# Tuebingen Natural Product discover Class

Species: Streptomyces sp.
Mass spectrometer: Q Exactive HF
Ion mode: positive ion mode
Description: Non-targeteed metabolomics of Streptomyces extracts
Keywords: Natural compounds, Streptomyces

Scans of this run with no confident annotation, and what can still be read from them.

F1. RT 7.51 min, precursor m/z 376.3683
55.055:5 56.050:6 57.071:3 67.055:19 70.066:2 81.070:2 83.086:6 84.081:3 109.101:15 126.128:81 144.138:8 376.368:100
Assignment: Ion formula probably C24H46N3+. Estimated probability 0.58.
Candidates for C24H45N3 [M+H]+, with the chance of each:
  48% 2,4,6-triheptyl-1,3,5-triazine, CCCCCCCc1nc(CCCCCCC)nc(CCCCCCC)n1
  52% something else
Peak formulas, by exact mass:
  55.055 C4H7+
  56.050 C3H6N+
  57.071 C4H9+
  67.055 C5H7+
  83.086 C6H11+
  109.101 C8H13+
  126.128 C8H16N+
  376.368 C24H46N3+ precursor

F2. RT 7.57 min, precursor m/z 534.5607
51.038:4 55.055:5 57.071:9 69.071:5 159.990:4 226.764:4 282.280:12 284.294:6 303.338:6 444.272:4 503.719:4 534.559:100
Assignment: Ion formula probably C36H72NO+.

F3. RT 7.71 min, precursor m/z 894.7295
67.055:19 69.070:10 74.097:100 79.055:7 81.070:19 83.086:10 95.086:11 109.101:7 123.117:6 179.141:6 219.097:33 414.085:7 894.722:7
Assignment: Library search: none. No formula scored well. Fragments with one fitting formula: 109.101 C8H13+, 95.086 C7H11+, 83.086 C6H11+, 81.070 C6H9+, 74.097 C4H12N+, 69.070 C5H9+, 67.055 C5H7+.

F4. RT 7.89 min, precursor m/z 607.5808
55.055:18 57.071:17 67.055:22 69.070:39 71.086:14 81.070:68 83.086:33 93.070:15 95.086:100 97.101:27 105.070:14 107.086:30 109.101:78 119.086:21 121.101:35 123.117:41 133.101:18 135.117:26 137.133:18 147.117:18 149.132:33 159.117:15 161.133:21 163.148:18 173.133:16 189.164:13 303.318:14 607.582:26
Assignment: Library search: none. Formula candidates: C43H75O+ (89% of fragment height). Top candidate: [M+H]+ of C43H74O. Under C43H75O+: fragment formulas: 189.164 C14H21+, 173.133 C13H17+, 163.148 C12H19+, 161.133 C12H17+, 159.117 C12H15+, 149.132 C11H17+, 147.117 C11H15+, 137.133 C10H17+, 135.117 C10H15+, 133.101 C10H13+, 123.117 C9H15+, 121.101 C9H13+, 119.086 C9H11+, 109.101 C8H13+, 107.086 C8H11+, 105.070 C8H9+, 97.101 C7H13+, 95.086 C7H11+, 93.070 C7H9+, 83.086 C6H11+, 81.070 C6H9+, 71.086 C5H11+, 69.070 C5H9+, 67.055 C5H7+, 57.071 C4H9+, 55.055 C4H7+.

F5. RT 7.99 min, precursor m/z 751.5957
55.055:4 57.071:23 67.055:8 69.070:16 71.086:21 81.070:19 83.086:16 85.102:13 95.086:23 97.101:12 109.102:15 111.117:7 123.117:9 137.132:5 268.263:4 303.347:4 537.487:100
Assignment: Ion formula probably C40H84N2O8P+. Estimated probability 0.81.
Peak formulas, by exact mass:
  55.055 C4H7+
  57.071 C4H9+
  67.055 C5H7+
  69.070 C5H9+
  71.086 C5H11+
  81.070 C6H9+
  83.086 C6H11+
  85.102 C6H13+
  95.086 C7H11+
  97.101 C7H13+
  109.102 C8H13+
  111.117 C8H15+
  123.117 C9H15+
  137.132 C10H17+
  268.263 C17H34NO+

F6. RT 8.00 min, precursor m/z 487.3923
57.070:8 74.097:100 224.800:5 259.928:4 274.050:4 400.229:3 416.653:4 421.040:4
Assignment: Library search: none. Formula candidates: C27H55N2O3S+ (52% of fragment height). Fragments with one fitting formula: 74.097 C4H12N+, 57.070 C4H9+.

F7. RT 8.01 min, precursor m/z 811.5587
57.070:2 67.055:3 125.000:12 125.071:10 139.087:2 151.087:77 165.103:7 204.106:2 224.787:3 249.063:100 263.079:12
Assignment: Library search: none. No formula scored well. Fragments with one fitting formula: 165.103 C9H13N2O+, 151.087 C8H11N2O+.

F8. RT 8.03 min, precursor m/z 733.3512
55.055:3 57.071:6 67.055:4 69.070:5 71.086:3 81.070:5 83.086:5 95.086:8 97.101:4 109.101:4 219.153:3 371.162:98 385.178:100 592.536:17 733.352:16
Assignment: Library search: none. No formula scored well. Fragments with one fitting formula: 95.086 C7H11+, 81.070 C6H9+.

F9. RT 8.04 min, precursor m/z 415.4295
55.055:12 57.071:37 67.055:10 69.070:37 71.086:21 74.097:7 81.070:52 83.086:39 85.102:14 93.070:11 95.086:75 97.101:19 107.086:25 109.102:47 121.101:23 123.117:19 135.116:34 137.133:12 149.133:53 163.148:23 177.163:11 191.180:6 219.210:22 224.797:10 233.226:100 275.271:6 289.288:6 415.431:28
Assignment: Ion formula probably C30H55+. Estimated probability 0.78.
Peak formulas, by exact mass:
  55.055 C4H7+
  57.071 C4H9+
  67.055 C5H7+
  69.070 C5H9+
  71.086 C5H11+
  81.070 C6H9+
  83.086 C6H11+
  85.102 C6H13+
  93.070 C7H9+
  95.086 C7H11+
  97.101 C7H13+
  107.086 C8H11+
  109.102 C8H13+
  121.101 C9H13+
  123.117 C9H15+
  135.116 C10H15+
  137.133 C10H17+
  149.133 C11H17+
  163.148 C12H19+
  177.163 C13H21+
  191.180 C14H23+
  415.431 C30H55+ precursor

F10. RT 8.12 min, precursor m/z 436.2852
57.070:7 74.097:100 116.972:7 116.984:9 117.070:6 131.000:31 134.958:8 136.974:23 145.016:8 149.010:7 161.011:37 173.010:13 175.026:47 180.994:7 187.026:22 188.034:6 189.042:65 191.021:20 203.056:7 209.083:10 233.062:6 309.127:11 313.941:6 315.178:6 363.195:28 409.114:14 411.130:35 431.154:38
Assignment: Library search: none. No formula scored well. Fragments with one fitting formula: 117.070 C9H9+, 74.097 C4H12N+.

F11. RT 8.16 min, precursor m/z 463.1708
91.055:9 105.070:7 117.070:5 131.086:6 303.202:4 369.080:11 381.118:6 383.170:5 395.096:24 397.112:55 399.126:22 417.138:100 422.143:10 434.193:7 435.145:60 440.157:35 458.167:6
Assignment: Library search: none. No formula scored well. Fragments with one fitting formula: 131.086 C10H11+, 105.070 C8H9+, 91.055 C7H7+.

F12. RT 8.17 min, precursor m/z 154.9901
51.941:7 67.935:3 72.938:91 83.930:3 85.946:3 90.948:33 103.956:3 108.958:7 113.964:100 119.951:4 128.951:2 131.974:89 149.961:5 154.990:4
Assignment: Reads as inorganic or metal-containing ion. Estimated probability 0.80.

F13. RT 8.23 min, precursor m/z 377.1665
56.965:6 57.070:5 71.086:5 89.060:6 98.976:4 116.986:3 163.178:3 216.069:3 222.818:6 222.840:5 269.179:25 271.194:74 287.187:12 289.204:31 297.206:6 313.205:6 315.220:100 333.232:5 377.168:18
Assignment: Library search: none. No formula scored well. Fragments with one fitting formula: 89.060 C4H9O2+, 57.070 C4H9+.

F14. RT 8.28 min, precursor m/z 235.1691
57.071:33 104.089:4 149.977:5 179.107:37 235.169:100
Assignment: Tentatively 3,5-Ditert-butyl-4-hydroxybenzaldehyde, CC(C)(C)c1cc(C=O)cc(C(C)(C)C)c1O or a related isomer (C15H22O2, [M+H]+). Estimated probability 0.52.
Candidates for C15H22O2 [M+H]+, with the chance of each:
  43% 3,5-Ditert-butyl-4-hydroxybenzaldehyde, CC(C)(C)c1cc(C=O)cc(C(C)(C)C)c1O
  8% 3,5-Di-tert-butylsalicylaldehyde, CC(C)(C)c1cc(C=O)c(O)c(C(C)(C)C)c1
  49% something else
Peak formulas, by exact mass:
  57.071 C4H9+ (C11H14O2 lost)
  179.107 C11H15O2+ (C4H8 lost)
  235.169 C15H23O2+ precursor

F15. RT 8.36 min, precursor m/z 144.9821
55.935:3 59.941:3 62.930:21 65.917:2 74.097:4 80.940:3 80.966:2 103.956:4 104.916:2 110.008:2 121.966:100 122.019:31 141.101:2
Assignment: Reads as inorganic or metal-containing ion. Estimated probability 0.80.

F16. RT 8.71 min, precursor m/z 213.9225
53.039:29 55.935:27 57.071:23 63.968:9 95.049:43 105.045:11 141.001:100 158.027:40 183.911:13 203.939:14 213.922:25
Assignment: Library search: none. No formula scored well.

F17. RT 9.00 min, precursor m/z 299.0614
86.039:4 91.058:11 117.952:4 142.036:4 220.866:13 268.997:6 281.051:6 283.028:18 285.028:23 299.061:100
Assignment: Reads as metal adduct ion. Estimated probability 0.52.

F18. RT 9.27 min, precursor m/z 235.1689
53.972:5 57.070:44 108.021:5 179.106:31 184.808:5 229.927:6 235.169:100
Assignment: Tentatively 3,5-Ditert-butyl-4-hydroxybenzaldehyde, CC(C)(C)c1cc(C=O)cc(C(C)(C)C)c1O (C15H22O2, [M+H]+). Estimated probability 0.52.
Candidates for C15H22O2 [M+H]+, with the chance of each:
  52% 3,5-Ditert-butyl-4-hydroxybenzaldehyde, CC(C)(C)c1cc(C=O)cc(C(C)(C)C)c1O
  4% 3,5-Di-tert-butylsalicylaldehyde, CC(C)(C)c1cc(C=O)c(O)c(C(C)(C)C)c1
  44% something else
Peak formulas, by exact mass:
  57.070 C4H9+ (C11H14O2 lost)
  108.021 C6H4O2+•
  179.106 C11H15O2+ (C4H8 lost)
  235.169 C15H23O2+ precursor

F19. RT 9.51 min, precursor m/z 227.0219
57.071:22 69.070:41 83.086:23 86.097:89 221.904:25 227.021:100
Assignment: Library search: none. No formula scored well. Fragments with one fitting formula: 69.070 C5H9+.
